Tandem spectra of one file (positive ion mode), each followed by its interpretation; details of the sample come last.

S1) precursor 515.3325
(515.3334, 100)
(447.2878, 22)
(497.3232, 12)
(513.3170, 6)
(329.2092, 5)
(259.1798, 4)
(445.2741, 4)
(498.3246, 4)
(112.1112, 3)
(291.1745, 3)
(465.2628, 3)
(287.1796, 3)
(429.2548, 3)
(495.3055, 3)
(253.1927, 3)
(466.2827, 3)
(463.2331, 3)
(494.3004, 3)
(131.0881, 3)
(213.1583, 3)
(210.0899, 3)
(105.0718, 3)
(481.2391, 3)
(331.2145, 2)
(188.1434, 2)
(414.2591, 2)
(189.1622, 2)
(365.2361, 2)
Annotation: Mass differences fit H2O to 497.3232. Peaks explained: 497.3232 C29H46NaO5+, 189.1622 C14H21+. Best ion formula, uncertain: C29H48NaO6+. RT 5.2 min.

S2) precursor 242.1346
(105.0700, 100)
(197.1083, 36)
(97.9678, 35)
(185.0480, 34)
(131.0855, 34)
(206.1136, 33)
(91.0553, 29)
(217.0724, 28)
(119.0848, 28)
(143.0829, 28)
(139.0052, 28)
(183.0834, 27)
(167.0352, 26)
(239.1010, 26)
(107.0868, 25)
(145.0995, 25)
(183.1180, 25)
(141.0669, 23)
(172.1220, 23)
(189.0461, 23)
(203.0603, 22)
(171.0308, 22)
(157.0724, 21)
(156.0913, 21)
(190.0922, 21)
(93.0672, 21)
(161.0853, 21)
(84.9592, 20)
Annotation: Mass differences fit 2 H2O to 206.1136. RT 5.3 min.

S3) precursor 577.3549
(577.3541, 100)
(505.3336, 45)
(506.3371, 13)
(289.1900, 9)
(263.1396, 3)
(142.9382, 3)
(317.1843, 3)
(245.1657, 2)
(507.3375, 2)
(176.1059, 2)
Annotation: Best ion formula, uncertain: C40H46N2Na+. Another ion of the same compound would help confirm this. RT 5.3 min.

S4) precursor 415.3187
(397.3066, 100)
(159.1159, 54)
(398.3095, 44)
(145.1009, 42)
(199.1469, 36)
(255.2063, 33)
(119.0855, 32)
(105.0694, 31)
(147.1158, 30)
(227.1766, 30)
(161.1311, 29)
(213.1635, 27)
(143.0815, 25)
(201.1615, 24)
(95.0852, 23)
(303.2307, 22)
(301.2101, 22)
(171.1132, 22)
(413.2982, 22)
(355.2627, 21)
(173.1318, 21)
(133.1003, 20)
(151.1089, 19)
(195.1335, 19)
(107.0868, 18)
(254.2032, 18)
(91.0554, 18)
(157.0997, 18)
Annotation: Mass differences fit H2O to 397.3066. The ion is C27H43O3+. A better scan would help confirm this. RT 5.3 min.

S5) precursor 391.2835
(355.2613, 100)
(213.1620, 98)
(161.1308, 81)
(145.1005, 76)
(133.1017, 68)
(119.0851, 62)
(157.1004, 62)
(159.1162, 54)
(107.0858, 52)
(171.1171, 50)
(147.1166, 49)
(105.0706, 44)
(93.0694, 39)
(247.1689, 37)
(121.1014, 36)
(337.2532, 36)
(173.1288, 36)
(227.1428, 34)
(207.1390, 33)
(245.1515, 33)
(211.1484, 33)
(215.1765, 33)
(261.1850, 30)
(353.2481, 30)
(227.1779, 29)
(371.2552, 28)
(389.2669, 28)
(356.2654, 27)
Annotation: Mass differences fit 2 H2O to 355.2613. Ion C24H39O4+, likely [M+H]+ of C24H38O4; structure open. Class: Steroids and steroid derivatives. (p = 0.76). RT 5.4 min.
Possible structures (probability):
CC(CCC(=O)O)C1CCC2C3CC(=O)C4CC(O)CCC4(C)C3CCC12C as [M+H]+ (0.16)
3beta,7beta-Dihydroxychol-5-en-24-oic Acid, CC(CCC(=O)O)C1CCC2C3C(O)C=C4CC(O)CCC4(C)C3CCC12C as [M+H]+ (0.06)
Muricholic acid, CC(CCC(=O)O)C1CCC2C3C(O)C(O)C4CC(O)CCC4(C)C3CCC12C as [M+H-H2O]+ (0.04)
12alpha-hydroxy-3-oxo-5beta-cholan-24-oate, CC(CCC(=O)O)C1CCC2C3CCC4CC(=O)CCC4(C)C3CC(O)C12C as [M+H]+ (0.04)
other (0.70)

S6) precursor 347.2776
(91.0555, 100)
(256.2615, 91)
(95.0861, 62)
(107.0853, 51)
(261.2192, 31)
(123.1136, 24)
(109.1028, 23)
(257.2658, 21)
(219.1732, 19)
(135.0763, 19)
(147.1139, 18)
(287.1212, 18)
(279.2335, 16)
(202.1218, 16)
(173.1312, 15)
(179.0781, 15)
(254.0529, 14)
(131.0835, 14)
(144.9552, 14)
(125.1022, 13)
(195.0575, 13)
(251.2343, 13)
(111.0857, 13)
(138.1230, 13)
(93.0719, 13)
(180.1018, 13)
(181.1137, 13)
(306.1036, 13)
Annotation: Best ion formula, uncertain: C19H39O5+. A better scan would help confirm this. Some main peaks are unassigned, so the spectrum may be mixed. RT 5.4 min.

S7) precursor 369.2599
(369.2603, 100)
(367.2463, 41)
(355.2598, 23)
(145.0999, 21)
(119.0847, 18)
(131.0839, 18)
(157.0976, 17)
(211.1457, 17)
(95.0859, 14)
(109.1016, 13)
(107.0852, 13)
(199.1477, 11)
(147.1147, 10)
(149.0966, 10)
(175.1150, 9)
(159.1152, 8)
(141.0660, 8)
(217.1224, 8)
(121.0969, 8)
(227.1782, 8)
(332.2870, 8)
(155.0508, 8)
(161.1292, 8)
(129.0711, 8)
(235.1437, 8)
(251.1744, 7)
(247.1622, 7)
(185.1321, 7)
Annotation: The ion is C19H38NaO5+. Another ion of the same compound would help confirm this. RT 5.4 min.

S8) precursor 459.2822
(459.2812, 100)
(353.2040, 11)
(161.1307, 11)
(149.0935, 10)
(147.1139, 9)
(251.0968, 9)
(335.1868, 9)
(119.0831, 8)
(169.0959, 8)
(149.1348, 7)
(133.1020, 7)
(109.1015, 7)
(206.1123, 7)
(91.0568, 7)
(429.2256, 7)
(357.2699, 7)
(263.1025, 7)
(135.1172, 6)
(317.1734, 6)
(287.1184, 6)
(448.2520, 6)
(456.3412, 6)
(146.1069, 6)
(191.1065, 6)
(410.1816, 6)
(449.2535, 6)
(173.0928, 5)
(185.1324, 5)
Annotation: Best ion formula, uncertain: C24H40N2NaO5+. Another ion of the same compound would help confirm this. RT 5.4 min.

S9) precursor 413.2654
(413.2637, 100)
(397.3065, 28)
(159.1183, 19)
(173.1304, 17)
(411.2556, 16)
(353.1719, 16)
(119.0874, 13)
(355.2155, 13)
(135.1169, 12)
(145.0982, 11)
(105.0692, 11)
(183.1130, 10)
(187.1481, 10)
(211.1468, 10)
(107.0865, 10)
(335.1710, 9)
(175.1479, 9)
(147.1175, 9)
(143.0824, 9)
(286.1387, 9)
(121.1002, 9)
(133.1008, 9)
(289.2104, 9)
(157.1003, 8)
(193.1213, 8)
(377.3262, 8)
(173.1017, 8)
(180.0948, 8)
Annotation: Fragment formulas: 211.1468 C16H19+, 187.1481 C14H19+, 135.1169 C10H15+, 105.0692 C8H9+. Best ion formula, uncertain: C24H38NaO4+. RT 5.5 min.

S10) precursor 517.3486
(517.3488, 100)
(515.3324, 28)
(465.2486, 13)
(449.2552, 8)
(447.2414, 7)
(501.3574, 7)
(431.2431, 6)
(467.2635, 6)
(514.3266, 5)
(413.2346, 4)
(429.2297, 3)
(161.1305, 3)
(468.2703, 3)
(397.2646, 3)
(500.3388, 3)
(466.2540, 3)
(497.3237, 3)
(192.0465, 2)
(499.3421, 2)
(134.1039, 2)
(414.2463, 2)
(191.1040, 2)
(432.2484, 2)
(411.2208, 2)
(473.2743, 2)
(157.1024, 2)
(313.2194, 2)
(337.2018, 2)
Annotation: Peaks explained: 337.2018 C19H29O5+, 191.1040 C10H16NaO2+. Best ion formula, uncertain: C29H50NaO6+. RT 5.5 min.

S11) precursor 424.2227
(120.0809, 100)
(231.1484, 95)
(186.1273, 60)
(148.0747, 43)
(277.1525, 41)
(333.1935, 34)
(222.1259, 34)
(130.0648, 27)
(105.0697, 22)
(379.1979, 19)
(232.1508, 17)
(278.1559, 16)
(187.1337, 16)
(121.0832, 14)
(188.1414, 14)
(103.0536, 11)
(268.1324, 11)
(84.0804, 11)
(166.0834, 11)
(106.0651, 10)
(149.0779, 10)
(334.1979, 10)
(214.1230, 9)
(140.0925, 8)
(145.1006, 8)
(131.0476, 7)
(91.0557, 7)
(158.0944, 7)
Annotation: Assigned ions: 231.1484 C14H19N2O+, 186.1273 C13H16N+, 120.0809 C8H10N+. Ion C24H30N3O4+, likely [M+H]+ of C24H29N3O4; structure open. Class: Carboxylic acids and derivatives. (p = 0.76). RT 5.5 min.

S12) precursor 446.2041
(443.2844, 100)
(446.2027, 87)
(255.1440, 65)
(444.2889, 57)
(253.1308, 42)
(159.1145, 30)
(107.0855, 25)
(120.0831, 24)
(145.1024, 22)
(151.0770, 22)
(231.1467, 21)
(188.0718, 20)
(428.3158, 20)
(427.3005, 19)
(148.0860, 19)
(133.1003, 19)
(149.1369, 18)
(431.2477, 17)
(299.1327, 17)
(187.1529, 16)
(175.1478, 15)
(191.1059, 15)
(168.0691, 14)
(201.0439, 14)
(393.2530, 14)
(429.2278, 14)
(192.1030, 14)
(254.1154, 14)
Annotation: Best ion formula, uncertain: C24H29N3NaO4+. Another ion of the same compound would help confirm this. RT 5.5 min.

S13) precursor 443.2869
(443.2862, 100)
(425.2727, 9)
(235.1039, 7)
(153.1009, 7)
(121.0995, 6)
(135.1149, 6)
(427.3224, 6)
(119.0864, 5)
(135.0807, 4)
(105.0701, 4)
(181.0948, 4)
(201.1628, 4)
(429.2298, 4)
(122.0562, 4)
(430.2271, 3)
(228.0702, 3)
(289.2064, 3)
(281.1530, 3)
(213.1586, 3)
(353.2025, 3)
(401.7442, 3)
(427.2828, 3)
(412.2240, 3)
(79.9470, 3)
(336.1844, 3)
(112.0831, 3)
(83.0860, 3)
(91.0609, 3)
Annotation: Best ion formula, uncertain: C24H40N2NaO4+. A better scan would help confirm this. RT 5.7 min.

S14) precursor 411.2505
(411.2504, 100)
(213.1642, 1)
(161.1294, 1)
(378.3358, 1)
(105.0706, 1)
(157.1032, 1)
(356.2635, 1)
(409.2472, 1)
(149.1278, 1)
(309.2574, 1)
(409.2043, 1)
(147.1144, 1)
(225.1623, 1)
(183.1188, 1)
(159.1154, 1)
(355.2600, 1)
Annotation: Fragments: 309.2574 C23H33+, 225.1623 C17H21+, 213.1642 C16H21+. Best ion formula, uncertain: C24H36NaO4+. RT 5.8 min.

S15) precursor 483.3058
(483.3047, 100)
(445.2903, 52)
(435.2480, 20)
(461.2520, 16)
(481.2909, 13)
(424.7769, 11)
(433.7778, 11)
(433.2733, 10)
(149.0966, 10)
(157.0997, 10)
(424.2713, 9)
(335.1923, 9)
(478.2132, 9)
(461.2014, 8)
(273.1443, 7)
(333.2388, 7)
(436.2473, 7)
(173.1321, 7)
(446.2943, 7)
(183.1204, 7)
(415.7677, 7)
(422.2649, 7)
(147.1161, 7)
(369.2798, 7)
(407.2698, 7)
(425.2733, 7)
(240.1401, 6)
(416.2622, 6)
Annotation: Low-mass fragments fit 173.1321 C13H17+, 147.1161 C11H15+. RT 5.8 min.

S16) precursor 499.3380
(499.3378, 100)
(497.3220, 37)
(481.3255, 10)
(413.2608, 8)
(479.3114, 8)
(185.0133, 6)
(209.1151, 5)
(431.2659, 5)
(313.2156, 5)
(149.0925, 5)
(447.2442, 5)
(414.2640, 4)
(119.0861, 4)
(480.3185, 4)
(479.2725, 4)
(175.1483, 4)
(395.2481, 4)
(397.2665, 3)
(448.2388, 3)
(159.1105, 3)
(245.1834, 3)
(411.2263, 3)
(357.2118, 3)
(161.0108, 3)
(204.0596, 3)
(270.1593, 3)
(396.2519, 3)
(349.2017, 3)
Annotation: Mass differences fit H2O to 481.3255. Assigned ions: 481.3255 C29H46NaO4+, 313.2156 C21H29O2+, 209.1151 C10H18NaO3+, 175.1483 C13H19+, 149.0925 C8H14NaO+, 119.0861 C9H11+. Best ion formula, uncertain: C29H48NaO5+. RT 5.8 min.

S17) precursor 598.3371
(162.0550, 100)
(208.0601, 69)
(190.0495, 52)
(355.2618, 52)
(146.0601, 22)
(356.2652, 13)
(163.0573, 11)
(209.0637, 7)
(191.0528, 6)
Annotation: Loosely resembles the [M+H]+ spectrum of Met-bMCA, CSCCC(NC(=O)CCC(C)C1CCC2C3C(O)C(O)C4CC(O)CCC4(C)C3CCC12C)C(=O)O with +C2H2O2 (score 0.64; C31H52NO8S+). RT 5.9 min.

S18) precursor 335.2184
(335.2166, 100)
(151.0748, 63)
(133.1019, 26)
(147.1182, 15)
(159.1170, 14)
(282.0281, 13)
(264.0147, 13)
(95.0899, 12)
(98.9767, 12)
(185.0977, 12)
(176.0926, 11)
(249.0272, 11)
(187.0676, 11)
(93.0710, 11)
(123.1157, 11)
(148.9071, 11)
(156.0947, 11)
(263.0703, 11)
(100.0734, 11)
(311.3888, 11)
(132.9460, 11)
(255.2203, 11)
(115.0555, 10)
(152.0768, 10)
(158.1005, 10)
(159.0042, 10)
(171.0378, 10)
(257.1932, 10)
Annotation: Best ion formula, uncertain: C18H32NaO4+. This spectrum alone may not be enough to confirm it. RT 5.9 min.

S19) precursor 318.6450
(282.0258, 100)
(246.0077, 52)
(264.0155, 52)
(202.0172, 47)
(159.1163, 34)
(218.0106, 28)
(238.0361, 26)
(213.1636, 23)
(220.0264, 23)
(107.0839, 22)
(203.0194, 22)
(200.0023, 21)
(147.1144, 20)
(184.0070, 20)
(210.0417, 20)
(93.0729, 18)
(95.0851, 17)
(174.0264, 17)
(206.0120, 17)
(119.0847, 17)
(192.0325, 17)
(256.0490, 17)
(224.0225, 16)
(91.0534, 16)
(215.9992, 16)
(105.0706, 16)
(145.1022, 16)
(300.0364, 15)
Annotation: Low-mass fragments fit 95.0851 C7H11+, 91.0534 C7H7+. RT 5.9 min.

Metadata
Sample origin: Mus musculus
Acquired on: maXis
Study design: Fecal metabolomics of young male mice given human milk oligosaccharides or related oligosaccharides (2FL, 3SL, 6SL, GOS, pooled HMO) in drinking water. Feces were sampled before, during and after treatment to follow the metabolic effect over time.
Treatment stage: Post-treatment
Material: feces
Treatment: drinking water only (control)
Time: day after treatment: d14
Method: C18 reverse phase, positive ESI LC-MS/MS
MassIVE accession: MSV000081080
